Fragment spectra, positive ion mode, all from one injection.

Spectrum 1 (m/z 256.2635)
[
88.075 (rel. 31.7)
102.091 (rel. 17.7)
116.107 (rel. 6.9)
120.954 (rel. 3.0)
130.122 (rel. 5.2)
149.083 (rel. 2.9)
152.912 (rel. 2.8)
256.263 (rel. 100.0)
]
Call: [M+H]+ of C16H33NO; probably Palmitamide, CCCCCCCCCCCCCCCC(N)=O or a near isomer. Class: Fatty Acyls. (p = 0.76). RT 16.3 min.
Fragment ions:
256.263 C16H34NO+ (precursor)
130.122 C7H16NO+
116.107 C6H14NO+
102.091 C5H12NO+
88.075 C4H10NO+
Possible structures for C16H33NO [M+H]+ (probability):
Palmitamide, CCCCCCCCCCCCCCCC(N)=O 0.76
not listed 0.24

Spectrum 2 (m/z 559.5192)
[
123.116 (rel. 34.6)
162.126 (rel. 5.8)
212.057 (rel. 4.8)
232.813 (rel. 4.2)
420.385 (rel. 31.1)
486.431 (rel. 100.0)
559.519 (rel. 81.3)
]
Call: Ion formula probably C34H68N2NaO2+. Another ion of the same compound would help confirm this. RT 16.3 min.

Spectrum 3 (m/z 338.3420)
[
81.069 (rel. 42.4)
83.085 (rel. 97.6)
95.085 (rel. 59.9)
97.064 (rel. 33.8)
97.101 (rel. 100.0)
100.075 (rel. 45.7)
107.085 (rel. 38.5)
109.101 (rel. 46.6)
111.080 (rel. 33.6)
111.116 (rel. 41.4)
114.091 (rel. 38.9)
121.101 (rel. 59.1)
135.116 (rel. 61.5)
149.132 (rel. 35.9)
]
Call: C22H44NO+; most likely C22H43NO as [M+H]+. No structure assigned. Class: Fatty Acyls. (p = 0.97). RT 16.3 min.
Fragment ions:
149.132 C11H17+
135.116 C10H15+
121.101 C9H13+
114.091 C6H12NO+
111.116 C8H15+
111.080 C7H11O+
109.101 C8H13+
107.085 C8H11+
100.075 C5H10NO+
97.101 C7H13+
97.064 C6H9O+
95.085 C7H11+
83.085 C6H11+
81.069 C6H9+

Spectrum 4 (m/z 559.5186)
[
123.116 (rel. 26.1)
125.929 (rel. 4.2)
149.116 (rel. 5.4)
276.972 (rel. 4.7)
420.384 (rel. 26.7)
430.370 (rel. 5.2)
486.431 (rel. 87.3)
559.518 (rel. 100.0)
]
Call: Ion formula probably C34H68N2NaO2+. Another ion of the same compound would help confirm this. RT 16.4 min.

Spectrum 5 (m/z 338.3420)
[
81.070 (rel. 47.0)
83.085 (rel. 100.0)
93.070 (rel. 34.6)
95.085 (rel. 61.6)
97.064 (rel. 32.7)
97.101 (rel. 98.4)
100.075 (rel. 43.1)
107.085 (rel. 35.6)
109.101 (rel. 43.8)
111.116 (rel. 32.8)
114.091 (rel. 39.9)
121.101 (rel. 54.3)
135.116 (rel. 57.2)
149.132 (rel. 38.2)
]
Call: C22H44NO+; most likely C22H43NO as [M+H]+. No structure assigned. Class: Fatty Acyls. (p = 0.97). RT 16.4 min.
Fragment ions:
149.132 C11H17+
135.116 C10H15+
121.101 C9H13+
114.091 C6H12NO+
111.116 C8H15+
109.101 C8H13+
107.085 C8H11+
100.075 C5H10NO+
97.101 C7H13+
97.064 C6H9O+
95.085 C7H11+
93.070 C7H9+
83.085 C6H11+
81.070 C6H9+

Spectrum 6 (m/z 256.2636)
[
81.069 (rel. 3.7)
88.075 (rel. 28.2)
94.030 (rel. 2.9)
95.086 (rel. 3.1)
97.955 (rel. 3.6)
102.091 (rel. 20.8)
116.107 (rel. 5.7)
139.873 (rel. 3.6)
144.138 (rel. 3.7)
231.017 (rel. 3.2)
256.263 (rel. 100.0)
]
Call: [M+H]+ of C16H33NO; probably Palmitamide, CCCCCCCCCCCCCCCC(N)=O or a near isomer. Class: Fatty Acyls. (p = 0.74). RT 16.4 min.
Fragment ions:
256.263 C16H34NO+ (precursor)
144.138 C8H18NO+
116.107 C6H14NO+
102.091 C5H12NO+
95.086 C7H11+
88.075 C4H10NO+
81.069 C6H9+
Possible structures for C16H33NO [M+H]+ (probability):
Palmitamide, CCCCCCCCCCCCCCCC(N)=O 0.74
not listed 0.26

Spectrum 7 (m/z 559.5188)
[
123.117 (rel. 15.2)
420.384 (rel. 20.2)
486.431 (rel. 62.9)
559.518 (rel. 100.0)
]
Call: Ion formula probably C34H68N2NaO2+. Another ion of the same compound would help confirm this. RT 16.5 min.

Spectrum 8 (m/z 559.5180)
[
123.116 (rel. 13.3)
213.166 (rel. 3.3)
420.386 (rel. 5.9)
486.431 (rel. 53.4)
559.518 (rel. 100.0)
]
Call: Ion formula C34H68N2NaO2+; adduct and structure open. Another ion of the same compound would help confirm this. RT 16.5 min.

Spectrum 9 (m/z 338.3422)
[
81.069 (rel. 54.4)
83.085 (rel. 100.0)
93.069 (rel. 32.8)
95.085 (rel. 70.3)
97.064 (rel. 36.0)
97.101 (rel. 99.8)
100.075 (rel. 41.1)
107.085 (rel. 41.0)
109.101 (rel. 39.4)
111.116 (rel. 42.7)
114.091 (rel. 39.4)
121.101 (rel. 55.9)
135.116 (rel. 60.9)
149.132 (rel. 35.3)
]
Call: C22H44NO+; most likely C22H43NO as [M+H]+. No structure assigned. Class: Fatty Acyls. (p = 0.97). RT 16.5 min.
Fragment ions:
149.132 C11H17+
135.116 C10H15+
121.101 C9H13+
114.091 C6H12NO+
111.116 C8H15+
109.101 C8H13+
107.085 C8H11+
100.075 C5H10NO+
97.101 C7H13+
97.064 C6H9O+
95.085 C7H11+
93.069 C7H9+
83.085 C6H11+
81.069 C6H9+

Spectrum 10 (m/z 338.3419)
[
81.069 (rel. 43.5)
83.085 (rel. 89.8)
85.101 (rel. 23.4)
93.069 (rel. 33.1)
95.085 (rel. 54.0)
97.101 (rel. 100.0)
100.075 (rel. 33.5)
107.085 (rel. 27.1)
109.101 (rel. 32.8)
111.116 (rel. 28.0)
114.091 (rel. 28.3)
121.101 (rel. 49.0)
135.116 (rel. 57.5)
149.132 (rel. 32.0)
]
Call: C22H44NO+; most likely C22H43NO as [M+H]+. No structure assigned. Class: Fatty Acyls. (p = 0.95). RT 16.6 min.
Fragment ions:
149.132 C11H17+
135.116 C10H15+
121.101 C9H13+
114.091 C6H12NO+
111.116 C8H15+
109.101 C8H13+
107.085 C8H11+
100.075 C5H10NO+
97.101 C7H13+
95.085 C7H11+
93.069 C7H9+
85.101 C6H13+
83.085 C6H11+
81.069 C6H9+

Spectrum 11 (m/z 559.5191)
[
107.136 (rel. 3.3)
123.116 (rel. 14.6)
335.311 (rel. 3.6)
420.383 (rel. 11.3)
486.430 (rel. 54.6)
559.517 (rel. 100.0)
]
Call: Ion formula probably C34H68N2NaO2+. Another ion of the same compound would help confirm this. RT 16.7 min.

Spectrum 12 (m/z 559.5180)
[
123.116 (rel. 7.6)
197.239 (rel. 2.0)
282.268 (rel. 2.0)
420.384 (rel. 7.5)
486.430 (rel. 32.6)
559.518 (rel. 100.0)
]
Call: Ion formula C34H68N2NaO2+; adduct and structure open. Another ion of the same compound would help confirm this. RT 16.7 min.

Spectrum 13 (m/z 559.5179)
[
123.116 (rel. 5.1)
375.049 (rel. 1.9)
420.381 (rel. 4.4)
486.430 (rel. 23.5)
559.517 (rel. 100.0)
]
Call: Ion formula C34H68N2NaO2+; adduct and structure open. Another ion of the same compound would help confirm this. RT 16.8 min.

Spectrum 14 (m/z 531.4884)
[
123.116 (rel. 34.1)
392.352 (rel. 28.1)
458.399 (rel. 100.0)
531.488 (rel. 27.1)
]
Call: Tentative formulas, best first: C34H63N2O2+ (score 0.84, explains 86%). Top candidate: [M+H]+ of C34H62N2O2. Under C34H63N2O2+: fragments: 458.399 C30H52NO2+, 392.352 C25H46NO2+, 123.116 C9H15+. RT 16.8 min.

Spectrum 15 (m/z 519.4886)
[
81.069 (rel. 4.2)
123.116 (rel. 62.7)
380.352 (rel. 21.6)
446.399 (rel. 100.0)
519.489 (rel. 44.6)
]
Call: C33H63N2O2+; most likely C33H62N2O2 as [M+H]+. No structure assigned. (p = 0.78). RT 16.8 min.
Fragment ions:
519.489 C33H63N2O2+ (precursor)
446.399 C29H52NO2+ (C4H11N lost)
380.352 C24H46NO2+
123.116 C9H15+
81.069 C6H9+
Possible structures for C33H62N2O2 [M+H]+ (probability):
CCCCCCCCCCCCCCCCCCCCC1CC(=O)N(C2CC(C)(C)NC(C)(C)C2)C1=O (in silico) 0.19
not listed 0.81

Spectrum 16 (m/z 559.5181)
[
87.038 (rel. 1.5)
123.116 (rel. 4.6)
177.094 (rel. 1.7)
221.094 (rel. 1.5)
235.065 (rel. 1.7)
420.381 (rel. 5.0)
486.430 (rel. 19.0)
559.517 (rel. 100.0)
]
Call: Ion formula C34H68N2NaO2+; adduct and structure open. Another ion of the same compound would help confirm this. RT 16.9 min.

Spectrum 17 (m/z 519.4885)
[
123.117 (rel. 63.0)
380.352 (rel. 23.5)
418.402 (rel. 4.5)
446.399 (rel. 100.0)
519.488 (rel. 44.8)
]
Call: C33H63N2O2+; most likely C33H62N2O2 as [M+H]+. No structure assigned. RT 16.9 min.

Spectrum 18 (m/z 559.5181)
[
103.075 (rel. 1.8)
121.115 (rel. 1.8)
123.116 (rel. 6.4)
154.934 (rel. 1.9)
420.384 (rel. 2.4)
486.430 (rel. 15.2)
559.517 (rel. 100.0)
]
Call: Ion formula C34H68N2NaO2+; adduct and structure open. Another ion of the same compound would help confirm this. RT 17.0 min.

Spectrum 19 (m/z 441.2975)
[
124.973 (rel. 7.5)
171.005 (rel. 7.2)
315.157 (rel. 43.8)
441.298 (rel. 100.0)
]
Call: C26H42NaO4+; most likely C26H42O4 as [M+Na]+. No structure assigned. Class: Benzene and substituted derivatives. (p = 0.77). RT 17.0 min.
Fragment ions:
441.298 C26H42NaO4+ (precursor)
315.157 C17H24NaO4+
Possible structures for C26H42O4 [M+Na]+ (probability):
Diisononyl phthalate, CC(C)CCCCCCOC(=O)c1ccccc1C(=O)OCCCCCCC(C)C 0.30
Bis(3,5,5-trimethylhexyl) phthalate, CC(CCOC(=O)c1ccccc1C(=O)OCCC(C)CC(C)(C)C)CC(C)(C)C 0.07
bis(2-ethylheptyl) benzene-1,2-dicarboxylate, CCCCCC(CC)COC(=O)c1ccccc1C(=O)OCC(CC)CCCCC 0.05
bis(2-methyloctyl) benzene-1,2-dicarboxylate, CCCCCCC(C)COC(=O)c1ccccc1C(=O)OCC(C)CCCCCC 0.04
CCCCCCCCCOC(=O)c1ccccc1C(=O)OCC(C)CCC(C)CC 0.04
not listed 0.50

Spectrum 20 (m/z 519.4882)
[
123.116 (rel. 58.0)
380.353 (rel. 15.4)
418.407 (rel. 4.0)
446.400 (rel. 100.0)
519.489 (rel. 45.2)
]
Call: C33H63N2O2+; most likely C33H62N2O2 as [M+H]+. No structure assigned. RT 17.0 min.

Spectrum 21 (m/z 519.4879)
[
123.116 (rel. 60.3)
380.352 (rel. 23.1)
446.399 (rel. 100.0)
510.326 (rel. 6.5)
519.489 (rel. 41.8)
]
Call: C33H63N2O2+; most likely C33H62N2O2 as [M+H]+. No structure assigned. RT 17.1 min.

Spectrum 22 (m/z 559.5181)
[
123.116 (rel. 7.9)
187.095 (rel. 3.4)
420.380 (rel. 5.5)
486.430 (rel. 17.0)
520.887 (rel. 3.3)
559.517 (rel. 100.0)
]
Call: Ion formula C34H68N2NaO2+; adduct and structure open. Another ion of the same compound would help confirm this. RT 17.1 min.

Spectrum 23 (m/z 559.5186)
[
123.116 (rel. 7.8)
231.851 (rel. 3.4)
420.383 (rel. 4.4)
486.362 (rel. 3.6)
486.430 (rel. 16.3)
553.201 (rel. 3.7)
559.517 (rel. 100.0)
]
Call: Ion formula probably C34H68N2NaO2+. Another ion of the same compound would help confirm this. RT 17.2 min.

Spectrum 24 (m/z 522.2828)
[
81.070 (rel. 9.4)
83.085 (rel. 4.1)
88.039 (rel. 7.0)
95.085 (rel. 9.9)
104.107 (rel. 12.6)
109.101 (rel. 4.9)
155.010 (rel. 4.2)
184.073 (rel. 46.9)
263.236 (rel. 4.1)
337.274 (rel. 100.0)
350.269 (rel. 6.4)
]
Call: C24H45NO9P+; most likely C24H44NO9P as [M+H]+. No structure assigned. Class: Glycerophospholipids. (p = 0.97). RT 17.2 min.
Fragment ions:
337.274 C21H37O3+
263.236 C18H31O+
184.073 C5H15NO4P+
155.010 C3H8O5P+
109.101 C8H13+
104.107 C5H14NO+
95.085 C7H11+
88.039 C3H6NO2+
83.085 C6H11+
81.070 C6H9+

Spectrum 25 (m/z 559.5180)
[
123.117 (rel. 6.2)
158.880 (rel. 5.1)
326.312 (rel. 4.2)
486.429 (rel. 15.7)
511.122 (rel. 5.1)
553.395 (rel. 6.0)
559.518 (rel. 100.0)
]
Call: Ion formula C34H68N2NaO2+; adduct and structure open. Another ion of the same compound would help confirm this. RT 17.3 min.

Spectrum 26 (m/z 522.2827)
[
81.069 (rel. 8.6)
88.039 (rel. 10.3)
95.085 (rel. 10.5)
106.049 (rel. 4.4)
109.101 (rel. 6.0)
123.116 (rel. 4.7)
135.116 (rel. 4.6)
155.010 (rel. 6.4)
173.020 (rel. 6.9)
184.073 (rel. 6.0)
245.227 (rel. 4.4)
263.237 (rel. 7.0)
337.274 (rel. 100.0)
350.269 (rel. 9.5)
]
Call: C24H45NO9P+; most likely C24H44NO9P as [M+H]+. No structure assigned. Class: Glycerophospholipids. (p = 0.99). RT 17.4 min.
Fragment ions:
350.269 C21H36NO3+
263.237 C18H31O+
184.073 C5H15NO4P+
173.020 C3H10O6P+
155.010 C3H8O5P+
135.116 C10H15+
123.116 C9H15+
109.101 C8H13+
106.049 C3H8NO3+
95.085 C7H11+
88.039 C3H6NO2+
81.069 C6H9+

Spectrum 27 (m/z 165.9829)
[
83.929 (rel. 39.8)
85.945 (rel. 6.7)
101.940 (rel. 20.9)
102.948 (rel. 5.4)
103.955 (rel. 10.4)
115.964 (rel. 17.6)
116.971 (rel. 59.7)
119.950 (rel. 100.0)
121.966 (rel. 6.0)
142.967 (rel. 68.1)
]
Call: Likely inorganic or metal-containing ion. (p = 0.80). RT 17.4 min.

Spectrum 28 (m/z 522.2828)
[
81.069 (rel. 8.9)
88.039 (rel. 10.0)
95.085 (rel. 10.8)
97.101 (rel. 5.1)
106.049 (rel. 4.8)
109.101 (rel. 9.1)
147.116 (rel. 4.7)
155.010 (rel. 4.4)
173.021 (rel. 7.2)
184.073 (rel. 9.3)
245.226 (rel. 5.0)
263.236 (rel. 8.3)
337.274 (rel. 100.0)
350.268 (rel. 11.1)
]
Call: C24H45NO9P+; most likely C24H44NO9P as [M+H]+. No structure assigned. Class: Glycerophospholipids. (p = 0.99). RT 17.4 min.
Fragment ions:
350.268 C21H36NO3+
337.274 C21H37O3+
263.236 C18H31O+
245.226 C18H29+
184.073 C5H15NO4P+
173.021 C3H10O6P+
155.010 C3H8O5P+
147.116 C11H15+
109.101 C8H13+
106.049 C3H8NO3+
97.101 C7H13+
95.085 C7H11+
88.039 C3H6NO2+
81.069 C6H9+

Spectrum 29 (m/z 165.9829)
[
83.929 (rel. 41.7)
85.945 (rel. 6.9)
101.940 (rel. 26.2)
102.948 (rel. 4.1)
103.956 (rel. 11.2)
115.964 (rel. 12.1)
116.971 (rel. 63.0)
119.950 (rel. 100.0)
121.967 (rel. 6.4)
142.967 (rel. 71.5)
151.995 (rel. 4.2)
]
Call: Likely inorganic or metal-containing ion. (p = 0.80). RT 17.5 min.

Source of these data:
Source: Sorghum bicolor
Acquired on: Orbitrap Fusion
Material: root
Strain: accession PI56
Method: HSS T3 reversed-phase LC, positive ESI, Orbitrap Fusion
Dataset: Sorghum Root Metabolomics
Tags: Sorghum, root, plant
Accession: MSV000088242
